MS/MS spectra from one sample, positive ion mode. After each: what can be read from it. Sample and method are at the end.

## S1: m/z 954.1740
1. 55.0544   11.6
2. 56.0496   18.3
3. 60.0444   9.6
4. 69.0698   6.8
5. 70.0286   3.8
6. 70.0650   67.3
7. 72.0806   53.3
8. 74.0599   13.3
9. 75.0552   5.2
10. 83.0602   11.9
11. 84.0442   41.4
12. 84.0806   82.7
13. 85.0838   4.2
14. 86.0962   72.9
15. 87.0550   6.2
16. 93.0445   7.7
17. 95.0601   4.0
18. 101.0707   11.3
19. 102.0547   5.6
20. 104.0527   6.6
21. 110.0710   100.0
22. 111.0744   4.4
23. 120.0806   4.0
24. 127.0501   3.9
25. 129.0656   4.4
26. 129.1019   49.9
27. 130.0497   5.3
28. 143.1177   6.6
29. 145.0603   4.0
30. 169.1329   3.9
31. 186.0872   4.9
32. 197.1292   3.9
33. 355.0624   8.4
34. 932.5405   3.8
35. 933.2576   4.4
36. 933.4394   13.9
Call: Low-mass fragments fit 143.1177 C7H15N2O+, 130.0497 C5H8NO3+, 129.1019 C6H13N2O+, 110.0710 C5H8N3+, 102.0547 C4H8NO2+, 101.0707 C4H9N2O+, 93.0445 C5H5N2+, 87.0550 C3H7N2O+, 86.0962 C5H12N+, 84.0806 C5H10N+, 84.0442 C4H6NO+, 83.0602 C4H7N2+, 75.0552 C2H7N2O+, 74.0599 C3H8NO+, 72.0806 C4H10N+, 70.0650 C4H8N+, 69.0698 C5H9+, 60.0444 C2H6NO+, 56.0496 C3H6N+, 55.0544 C4H7+. Commonly read as 110.0710 (histidine immonium), 86.0962 (leucine or isoleucine immonium), 84.0806 (lysine or pipecolate immonium), though other structures fit. No confident formula. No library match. RT 4.3 min.

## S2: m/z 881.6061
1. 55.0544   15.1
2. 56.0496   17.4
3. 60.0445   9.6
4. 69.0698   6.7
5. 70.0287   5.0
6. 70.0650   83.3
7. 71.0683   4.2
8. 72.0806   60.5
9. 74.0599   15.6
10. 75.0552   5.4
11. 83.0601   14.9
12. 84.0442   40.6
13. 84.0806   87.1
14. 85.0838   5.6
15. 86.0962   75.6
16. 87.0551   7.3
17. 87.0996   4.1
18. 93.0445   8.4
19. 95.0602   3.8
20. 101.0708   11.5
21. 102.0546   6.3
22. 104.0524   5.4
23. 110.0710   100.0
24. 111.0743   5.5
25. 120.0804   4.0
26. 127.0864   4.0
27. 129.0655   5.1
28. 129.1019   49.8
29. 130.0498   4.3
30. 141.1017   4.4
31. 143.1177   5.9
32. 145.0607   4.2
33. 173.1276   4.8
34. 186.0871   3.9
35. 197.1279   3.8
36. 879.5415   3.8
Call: Best ion formula, uncertain: C44H81N8O10+. This ion alone may not settle the call. Estimated probability 0.60. RT 4.3 min.
Peaks: 173.1276 C8H17N2O2+ | 145.0607 C5H9N2O3+ | 143.1177 C7H15N2O+ | 141.1017 C7H13N2O+ | 130.0498 C5H8NO3+ | 129.1019 C6H13N2O+ | 129.0655 C5H9N2O2+ | 127.0864 C6H11N2O+ | 110.0710 C5H8N3+ | 102.0546 C4H8NO2+ | 101.0708 C4H9N2O+ | 93.0445 C5H5N2+ | 87.0551 C3H7N2O+ | 86.0962 C5H12N+ | 84.0806 C5H10N+ | 84.0442 C4H6NO+ | 83.0601 C4H7N2+ | 75.0552 C2H7N2O+ | 74.0599 C3H8NO+ | 72.0806 C4H10N+ | 70.0650 C4H8N+ | 70.0287 C3H4NO+ | 69.0698 C5H9+ | 60.0445 C2H6NO+ | 56.0496 C3H6N+ | 55.0544 C4H7+

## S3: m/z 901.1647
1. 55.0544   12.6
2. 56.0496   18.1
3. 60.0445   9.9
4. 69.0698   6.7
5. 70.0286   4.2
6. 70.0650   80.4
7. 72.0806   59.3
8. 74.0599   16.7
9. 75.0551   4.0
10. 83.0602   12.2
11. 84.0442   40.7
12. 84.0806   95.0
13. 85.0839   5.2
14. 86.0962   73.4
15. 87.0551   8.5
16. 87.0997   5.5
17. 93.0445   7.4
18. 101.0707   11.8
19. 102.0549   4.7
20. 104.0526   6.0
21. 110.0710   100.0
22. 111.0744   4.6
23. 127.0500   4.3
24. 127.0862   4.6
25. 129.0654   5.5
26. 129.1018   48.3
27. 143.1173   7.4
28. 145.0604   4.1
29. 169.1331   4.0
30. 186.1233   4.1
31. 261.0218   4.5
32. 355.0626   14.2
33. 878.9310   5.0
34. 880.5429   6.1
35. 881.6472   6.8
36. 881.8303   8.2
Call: Low-mass fragments fit 143.1173 C7H15N2O+, 129.1018 C6H13N2O+, 129.0654 C5H9N2O2+, 110.0710 C5H8N3+, 101.0707 C4H9N2O+, 93.0445 C5H5N2+, 87.0551 C3H7N2O+, 86.0962 C5H12N+, 84.0806 C5H10N+, 84.0442 C4H6NO+, 83.0602 C4H7N2+, 74.0599 C3H8NO+, 72.0806 C4H10N+, 70.0650 C4H8N+, 69.0698 C5H9+, 60.0445 C2H6NO+, 56.0496 C3H6N+, 55.0544 C4H7+. Commonly read as 110.0710 (histidine immonium), 86.0962 (leucine or isoleucine immonium), 84.0806 (lysine or pipecolate immonium), though other structures fit. No confident formula. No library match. RT 4.3 min.

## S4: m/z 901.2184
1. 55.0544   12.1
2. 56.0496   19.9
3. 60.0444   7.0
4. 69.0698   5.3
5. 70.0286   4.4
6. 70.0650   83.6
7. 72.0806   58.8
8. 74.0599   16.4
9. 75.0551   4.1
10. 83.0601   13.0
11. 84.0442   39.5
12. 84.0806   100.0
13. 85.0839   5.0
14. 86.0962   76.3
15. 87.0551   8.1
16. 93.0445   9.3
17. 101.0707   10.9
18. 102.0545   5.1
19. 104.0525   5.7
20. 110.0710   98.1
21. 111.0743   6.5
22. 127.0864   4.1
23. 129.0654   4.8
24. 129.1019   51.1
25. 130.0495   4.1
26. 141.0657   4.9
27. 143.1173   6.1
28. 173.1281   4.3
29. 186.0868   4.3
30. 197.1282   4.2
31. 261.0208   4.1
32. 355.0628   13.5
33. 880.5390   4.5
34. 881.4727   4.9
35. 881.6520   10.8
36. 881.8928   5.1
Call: Low-mass fragments fit 143.1173 C7H15N2O+, 129.1019 C6H13N2O+, 110.0710 C5H8N3+, 102.0545 C4H8NO2+, 101.0707 C4H9N2O+, 93.0445 C5H5N2+, 87.0551 C3H7N2O+, 86.0962 C5H12N+, 84.0806 C5H10N+, 84.0442 C4H6NO+, 83.0601 C4H7N2+, 74.0599 C3H8NO+, 72.0806 C4H10N+, 70.0650 C4H8N+, 69.0698 C5H9+, 60.0444 C2H6NO+, 56.0496 C3H6N+, 55.0544 C4H7+. Commonly read as 110.0710 (histidine immonium), 86.0962 (leucine or isoleucine immonium), 84.0806 (lysine or pipecolate immonium), though other structures fit. No confident formula. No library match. RT 4.3 min.

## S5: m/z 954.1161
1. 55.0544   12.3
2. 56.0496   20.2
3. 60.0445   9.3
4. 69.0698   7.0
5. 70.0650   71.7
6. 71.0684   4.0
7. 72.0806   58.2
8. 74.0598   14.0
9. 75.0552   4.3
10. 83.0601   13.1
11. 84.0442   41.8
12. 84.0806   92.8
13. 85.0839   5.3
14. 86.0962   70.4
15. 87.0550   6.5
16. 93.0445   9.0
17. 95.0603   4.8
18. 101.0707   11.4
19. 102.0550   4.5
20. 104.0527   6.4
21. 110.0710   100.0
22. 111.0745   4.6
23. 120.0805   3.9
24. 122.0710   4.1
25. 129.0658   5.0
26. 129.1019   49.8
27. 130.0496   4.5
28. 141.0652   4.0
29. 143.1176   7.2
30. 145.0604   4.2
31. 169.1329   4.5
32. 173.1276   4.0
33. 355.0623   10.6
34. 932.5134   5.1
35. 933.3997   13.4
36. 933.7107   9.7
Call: Low-mass fragments fit 143.1176 C7H15N2O+, 129.1019 C6H13N2O+, 129.0658 C5H9N2O2+, 110.0710 C5H8N3+, 101.0707 C4H9N2O+, 93.0445 C5H5N2+, 87.0550 C3H7N2O+, 86.0962 C5H12N+, 84.0806 C5H10N+, 84.0442 C4H6NO+, 83.0601 C4H7N2+, 74.0598 C3H8NO+, 72.0806 C4H10N+, 70.0650 C4H8N+, 69.0698 C5H9+, 60.0445 C2H6NO+, 56.0496 C3H6N+, 55.0544 C4H7+. Commonly read as 110.0710 (histidine immonium), 86.0962 (leucine or isoleucine immonium), 84.0806 (lysine or pipecolate immonium), though other structures fit. No confident formula. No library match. RT 4.3 min.

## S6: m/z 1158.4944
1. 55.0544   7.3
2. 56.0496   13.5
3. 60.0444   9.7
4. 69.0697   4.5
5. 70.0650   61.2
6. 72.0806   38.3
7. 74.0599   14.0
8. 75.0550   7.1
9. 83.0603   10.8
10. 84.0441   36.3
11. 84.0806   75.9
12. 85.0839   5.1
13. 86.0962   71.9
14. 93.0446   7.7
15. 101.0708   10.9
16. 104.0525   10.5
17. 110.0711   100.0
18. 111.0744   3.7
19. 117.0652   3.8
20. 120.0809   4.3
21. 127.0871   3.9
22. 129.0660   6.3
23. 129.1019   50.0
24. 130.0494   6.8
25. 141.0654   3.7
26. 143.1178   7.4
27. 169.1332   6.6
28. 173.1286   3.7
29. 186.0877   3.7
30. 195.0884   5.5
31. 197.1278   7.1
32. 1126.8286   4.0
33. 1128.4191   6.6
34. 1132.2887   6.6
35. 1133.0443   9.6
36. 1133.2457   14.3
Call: Low-mass fragments fit 169.1332 C9H17N2O+, 143.1178 C7H15N2O+, 130.0494 C5H8NO3+, 129.1019 C6H13N2O+, 129.0660 C5H9N2O2+, 110.0711 C5H8N3+, 101.0708 C4H9N2O+, 93.0446 C5H5N2+, 86.0962 C5H12N+, 84.0806 C5H10N+, 84.0441 C4H6NO+, 83.0603 C4H7N2+, 75.0550 C2H7N2O+, 74.0599 C3H8NO+, 72.0806 C4H10N+, 70.0650 C4H8N+, 60.0444 C2H6NO+, 56.0496 C3H6N+, 55.0544 C4H7+. Commonly read as 110.0711 (histidine immonium), 86.0962 (leucine or isoleucine immonium), 84.0806 (lysine or pipecolate immonium), though other structures fit. No confident formula. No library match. RT 4.3 min.

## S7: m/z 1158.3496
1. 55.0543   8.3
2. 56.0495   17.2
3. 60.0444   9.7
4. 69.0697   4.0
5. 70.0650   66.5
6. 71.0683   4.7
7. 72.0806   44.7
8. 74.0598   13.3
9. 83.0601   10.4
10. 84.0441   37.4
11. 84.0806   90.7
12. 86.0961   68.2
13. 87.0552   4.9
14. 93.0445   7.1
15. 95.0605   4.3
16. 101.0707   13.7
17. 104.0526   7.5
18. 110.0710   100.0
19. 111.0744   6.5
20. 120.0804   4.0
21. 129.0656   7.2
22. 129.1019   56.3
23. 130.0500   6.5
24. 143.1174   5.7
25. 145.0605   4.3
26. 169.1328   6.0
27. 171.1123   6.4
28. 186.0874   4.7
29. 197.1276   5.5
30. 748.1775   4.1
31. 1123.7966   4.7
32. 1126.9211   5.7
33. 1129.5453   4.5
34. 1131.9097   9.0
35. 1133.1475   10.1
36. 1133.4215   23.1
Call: Low-mass fragments fit 171.1123 C8H15N2O2+, 169.1328 C9H17N2O+, 143.1174 C7H15N2O+, 130.0500 C5H8NO3+, 129.1019 C6H13N2O+, 129.0656 C5H9N2O2+, 110.0710 C5H8N3+, 101.0707 C4H9N2O+, 93.0445 C5H5N2+, 86.0961 C5H12N+, 84.0806 C5H10N+, 84.0441 C4H6NO+, 83.0601 C4H7N2+, 74.0598 C3H8NO+, 72.0806 C4H10N+, 70.0650 C4H8N+, 60.0444 C2H6NO+, 56.0495 C3H6N+, 55.0543 C4H7+. Commonly read as 110.0710 (histidine immonium), 86.0961 (leucine or isoleucine immonium), 84.0806 (lysine or pipecolate immonium), though other structures fit. No confident formula. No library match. RT 4.3 min.

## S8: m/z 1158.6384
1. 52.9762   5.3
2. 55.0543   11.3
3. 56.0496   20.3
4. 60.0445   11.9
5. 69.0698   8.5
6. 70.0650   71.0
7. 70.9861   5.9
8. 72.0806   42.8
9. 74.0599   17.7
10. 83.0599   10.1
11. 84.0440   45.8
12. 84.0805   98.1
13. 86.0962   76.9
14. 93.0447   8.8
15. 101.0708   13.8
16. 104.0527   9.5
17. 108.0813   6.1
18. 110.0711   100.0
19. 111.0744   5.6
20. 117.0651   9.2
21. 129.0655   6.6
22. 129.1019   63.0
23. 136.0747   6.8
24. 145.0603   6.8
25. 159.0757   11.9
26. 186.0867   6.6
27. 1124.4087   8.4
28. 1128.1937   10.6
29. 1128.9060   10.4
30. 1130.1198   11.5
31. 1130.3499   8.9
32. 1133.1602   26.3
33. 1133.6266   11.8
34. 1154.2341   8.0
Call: Low-mass fragments fit 159.0757 C6H11N2O3+, 145.0603 C5H9N2O3+, 129.1019 C6H13N2O+, 129.0655 C5H9N2O2+, 117.0651 C4H9N2O2+, 110.0711 C5H8N3+, 101.0708 C4H9N2O+, 93.0447 C5H5N2+, 86.0962 C5H12N+, 84.0805 C5H10N+, 84.0440 C4H6NO+, 83.0599 C4H7N2+, 74.0599 C3H8NO+, 72.0806 C4H10N+, 70.0650 C4H8N+, 69.0698 C5H9+, 60.0445 C2H6NO+, 56.0496 C3H6N+, 55.0543 C4H7+. Commonly read as 110.0711 (histidine immonium), 86.0962 (leucine or isoleucine immonium), 84.0805 (lysine or pipecolate immonium), though other structures fit. No confident formula. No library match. RT 4.3 min.

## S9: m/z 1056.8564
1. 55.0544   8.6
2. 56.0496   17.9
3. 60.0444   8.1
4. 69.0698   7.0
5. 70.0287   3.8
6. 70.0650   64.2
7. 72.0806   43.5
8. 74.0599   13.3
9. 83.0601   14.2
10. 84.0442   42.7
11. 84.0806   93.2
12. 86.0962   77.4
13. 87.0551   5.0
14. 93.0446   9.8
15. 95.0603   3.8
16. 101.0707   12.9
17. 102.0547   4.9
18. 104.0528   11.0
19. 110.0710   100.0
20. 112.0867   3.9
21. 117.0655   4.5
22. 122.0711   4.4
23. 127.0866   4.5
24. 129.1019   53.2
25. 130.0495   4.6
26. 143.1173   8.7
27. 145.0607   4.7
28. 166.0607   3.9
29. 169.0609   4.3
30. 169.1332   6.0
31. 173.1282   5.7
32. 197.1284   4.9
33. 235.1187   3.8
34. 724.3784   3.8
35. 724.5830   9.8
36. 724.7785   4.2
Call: Low-mass fragments fit 173.1282 C8H17N2O2+, 169.1332 C9H17N2O+, 143.1173 C7H15N2O+, 129.1019 C6H13N2O+, 110.0710 C5H8N3+, 101.0707 C4H9N2O+, 93.0446 C5H5N2+, 87.0551 C3H7N2O+, 86.0962 C5H12N+, 84.0806 C5H10N+, 84.0442 C4H6NO+, 83.0601 C4H7N2+, 74.0599 C3H8NO+, 72.0806 C4H10N+, 70.0650 C4H8N+, 69.0698 C5H9+, 60.0444 C2H6NO+, 56.0496 C3H6N+, 55.0544 C4H7+. Commonly read as 110.0710 (histidine immonium), 86.0962 (leucine or isoleucine immonium), 84.0806 (lysine or pipecolate immonium), though other structures fit. No confident formula. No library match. RT 4.4 min.

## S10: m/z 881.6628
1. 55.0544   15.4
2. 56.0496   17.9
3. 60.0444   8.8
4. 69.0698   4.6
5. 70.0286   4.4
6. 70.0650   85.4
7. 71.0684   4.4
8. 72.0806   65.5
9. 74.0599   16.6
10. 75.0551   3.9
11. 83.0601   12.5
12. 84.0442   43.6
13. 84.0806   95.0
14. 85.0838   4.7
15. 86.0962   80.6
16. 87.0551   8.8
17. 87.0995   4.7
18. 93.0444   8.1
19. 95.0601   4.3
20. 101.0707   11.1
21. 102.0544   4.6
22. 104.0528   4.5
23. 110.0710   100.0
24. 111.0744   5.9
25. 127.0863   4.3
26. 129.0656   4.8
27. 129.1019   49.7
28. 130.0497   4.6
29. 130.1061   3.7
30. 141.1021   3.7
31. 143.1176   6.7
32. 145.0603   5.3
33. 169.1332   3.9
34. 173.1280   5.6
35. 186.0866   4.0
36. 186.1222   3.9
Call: Low-mass fragments fit 173.1280 C8H17N2O2+, 145.0603 C5H9N2O3+, 143.1176 C7H15N2O+, 129.1019 C6H13N2O+, 110.0710 C5H8N3+, 101.0707 C4H9N2O+, 93.0444 C5H5N2+, 87.0551 C3H7N2O+, 86.0962 C5H12N+, 84.0806 C5H10N+, 84.0442 C4H6NO+, 83.0601 C4H7N2+, 74.0599 C3H8NO+, 72.0806 C4H10N+, 70.0650 C4H8N+, 60.0444 C2H6NO+, 56.0496 C3H6N+, 55.0544 C4H7+. Commonly read as 110.0710 (histidine immonium), 86.0962 (leucine or isoleucine immonium), 84.0806 (lysine or pipecolate immonium), though other structures fit. No confident formula. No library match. RT 4.4 min.

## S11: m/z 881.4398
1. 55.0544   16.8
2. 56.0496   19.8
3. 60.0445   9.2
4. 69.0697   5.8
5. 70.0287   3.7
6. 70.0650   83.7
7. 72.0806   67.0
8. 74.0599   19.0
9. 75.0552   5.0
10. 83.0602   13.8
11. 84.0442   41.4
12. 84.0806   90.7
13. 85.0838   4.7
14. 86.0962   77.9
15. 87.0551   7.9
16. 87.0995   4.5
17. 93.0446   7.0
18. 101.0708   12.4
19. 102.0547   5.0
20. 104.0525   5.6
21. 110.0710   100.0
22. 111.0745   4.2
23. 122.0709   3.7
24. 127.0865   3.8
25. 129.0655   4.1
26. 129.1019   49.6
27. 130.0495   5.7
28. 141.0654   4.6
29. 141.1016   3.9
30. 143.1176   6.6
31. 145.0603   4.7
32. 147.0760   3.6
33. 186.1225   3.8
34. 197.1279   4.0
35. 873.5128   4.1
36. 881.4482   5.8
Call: Low-mass fragments fit 143.1176 C7H15N2O+, 130.0495 C5H8NO3+, 129.1019 C6H13N2O+, 110.0710 C5H8N3+, 102.0547 C4H8NO2+, 101.0708 C4H9N2O+, 93.0446 C5H5N2+, 87.0551 C3H7N2O+, 86.0962 C5H12N+, 84.0806 C5H10N+, 84.0442 C4H6NO+, 83.0602 C4H7N2+, 75.0552 C2H7N2O+, 74.0599 C3H8NO+, 72.0806 C4H10N+, 70.0650 C4H8N+, 69.0697 C5H9+, 60.0445 C2H6NO+, 56.0496 C3H6N+, 55.0544 C4H7+. Commonly read as 110.0710 (histidine immonium), 86.0962 (leucine or isoleucine immonium), 84.0806 (lysine or pipecolate immonium), though other structures fit. No confident formula. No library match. RT 4.4 min.

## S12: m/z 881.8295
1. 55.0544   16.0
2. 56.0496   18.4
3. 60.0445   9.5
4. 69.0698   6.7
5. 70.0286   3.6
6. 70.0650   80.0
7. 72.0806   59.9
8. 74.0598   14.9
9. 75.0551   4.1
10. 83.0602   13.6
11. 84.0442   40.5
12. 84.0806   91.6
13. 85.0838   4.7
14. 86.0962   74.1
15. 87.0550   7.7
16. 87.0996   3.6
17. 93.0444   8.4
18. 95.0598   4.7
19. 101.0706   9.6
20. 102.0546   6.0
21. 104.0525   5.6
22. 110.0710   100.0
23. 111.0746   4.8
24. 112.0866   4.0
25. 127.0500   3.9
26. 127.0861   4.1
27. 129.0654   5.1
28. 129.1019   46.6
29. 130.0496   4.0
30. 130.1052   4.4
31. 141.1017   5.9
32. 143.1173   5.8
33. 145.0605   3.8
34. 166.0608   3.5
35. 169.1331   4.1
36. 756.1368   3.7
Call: Low-mass fragments fit 143.1173 C7H15N2O+, 141.1017 C7H13N2O+, 129.1019 C6H13N2O+, 129.0654 C5H9N2O2+, 110.0710 C5H8N3+, 102.0546 C4H8NO2+, 101.0706 C4H9N2O+, 93.0444 C5H5N2+, 87.0550 C3H7N2O+, 86.0962 C5H12N+, 84.0806 C5H10N+, 84.0442 C4H6NO+, 83.0602 C4H7N2+, 74.0598 C3H8NO+, 72.0806 C4H10N+, 70.0650 C4H8N+, 69.0698 C5H9+, 60.0445 C2H6NO+, 56.0496 C3H6N+, 55.0544 C4H7+. Commonly read as 110.0710 (histidine immonium), 86.0962 (leucine or isoleucine immonium), 84.0806 (lysine or pipecolate immonium), though other structures fit. No confident formula. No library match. RT 4.4 min.

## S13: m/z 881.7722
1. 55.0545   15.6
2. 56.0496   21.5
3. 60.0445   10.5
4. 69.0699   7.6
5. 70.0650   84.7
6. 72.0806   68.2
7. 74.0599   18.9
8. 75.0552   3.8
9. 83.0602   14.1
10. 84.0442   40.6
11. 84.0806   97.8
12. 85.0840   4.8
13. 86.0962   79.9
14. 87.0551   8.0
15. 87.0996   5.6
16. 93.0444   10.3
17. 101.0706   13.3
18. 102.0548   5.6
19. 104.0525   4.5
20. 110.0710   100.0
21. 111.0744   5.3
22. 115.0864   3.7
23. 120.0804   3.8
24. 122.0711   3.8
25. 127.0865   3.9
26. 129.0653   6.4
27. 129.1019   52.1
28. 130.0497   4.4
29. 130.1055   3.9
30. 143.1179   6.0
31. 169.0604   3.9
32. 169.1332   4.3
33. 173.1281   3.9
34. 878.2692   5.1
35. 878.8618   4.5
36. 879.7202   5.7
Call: Low-mass fragments fit 143.1179 C7H15N2O+, 129.1019 C6H13N2O+, 129.0653 C5H9N2O2+, 110.0710 C5H8N3+, 102.0548 C4H8NO2+, 101.0706 C4H9N2O+, 93.0444 C5H5N2+, 87.0551 C3H7N2O+, 86.0962 C5H12N+, 84.0806 C5H10N+, 84.0442 C4H6NO+, 83.0602 C4H7N2+, 74.0599 C3H8NO+, 72.0806 C4H10N+, 70.0650 C4H8N+, 69.0699 C5H9+, 60.0445 C2H6NO+, 56.0496 C3H6N+, 55.0545 C4H7+. Commonly read as 110.0710 (histidine immonium), 86.0962 (leucine or isoleucine immonium), 84.0806 (lysine or pipecolate immonium), though other structures fit. No confident formula. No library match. RT 4.4 min.

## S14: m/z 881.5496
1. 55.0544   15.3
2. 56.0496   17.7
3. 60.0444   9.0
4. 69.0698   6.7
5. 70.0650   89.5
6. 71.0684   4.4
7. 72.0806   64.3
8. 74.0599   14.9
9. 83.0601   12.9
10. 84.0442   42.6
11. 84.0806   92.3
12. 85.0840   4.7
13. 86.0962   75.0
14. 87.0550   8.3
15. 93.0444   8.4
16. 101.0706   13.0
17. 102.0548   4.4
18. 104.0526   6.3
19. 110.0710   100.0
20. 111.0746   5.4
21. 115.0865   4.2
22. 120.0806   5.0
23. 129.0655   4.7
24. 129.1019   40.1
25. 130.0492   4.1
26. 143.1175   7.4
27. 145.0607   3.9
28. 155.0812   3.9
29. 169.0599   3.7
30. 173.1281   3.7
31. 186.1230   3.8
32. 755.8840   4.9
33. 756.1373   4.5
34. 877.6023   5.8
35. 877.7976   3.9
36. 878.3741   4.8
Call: Low-mass fragments fit 143.1175 C7H15N2O+, 129.1019 C6H13N2O+, 120.0806 C8H10N+, 110.0710 C5H8N3+, 101.0706 C4H9N2O+, 93.0444 C5H5N2+, 87.0550 C3H7N2O+, 86.0962 C5H12N+, 84.0806 C5H10N+, 84.0442 C4H6NO+, 83.0601 C4H7N2+, 74.0599 C3H8NO+, 72.0806 C4H10N+, 70.0650 C4H8N+, 69.0698 C5H9+, 60.0444 C2H6NO+, 56.0496 C3H6N+, 55.0544 C4H7+. Commonly read as 110.0710 (histidine immonium), 86.0962 (leucine or isoleucine immonium), 84.0806 (lysine or pipecolate immonium), though other structures fit. No confident formula. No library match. RT 4.4 min.

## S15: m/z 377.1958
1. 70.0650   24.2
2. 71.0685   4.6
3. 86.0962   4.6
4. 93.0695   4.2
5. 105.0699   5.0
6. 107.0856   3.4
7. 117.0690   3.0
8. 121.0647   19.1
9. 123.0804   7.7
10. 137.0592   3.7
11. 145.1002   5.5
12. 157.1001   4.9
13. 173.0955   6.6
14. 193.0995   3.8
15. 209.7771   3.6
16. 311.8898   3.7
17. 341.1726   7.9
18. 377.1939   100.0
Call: Low-mass fragments fit 123.0804 C8H11O+, 121.0647 C8H9O+, 107.0856 C8H11+, 105.0699 C8H9+, 93.0695 C7H9+, 86.0962 C5H12N+, 70.0650 C4H8N+. Commonly read as 86.0962 (leucine or isoleucine immonium), 70.0650 (proline immonium), though other structures fit. No confident formula. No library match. RT 4.4 min.

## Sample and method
Species: Mus musculus
Acquired on: Q Exactive
Study design: Liver and fecal samples were collected from mice fed a low-protein diet or a balanced control diet across the lifespan. The study examines how protein undernutrition changes the fecal and liver metabolome.
Project: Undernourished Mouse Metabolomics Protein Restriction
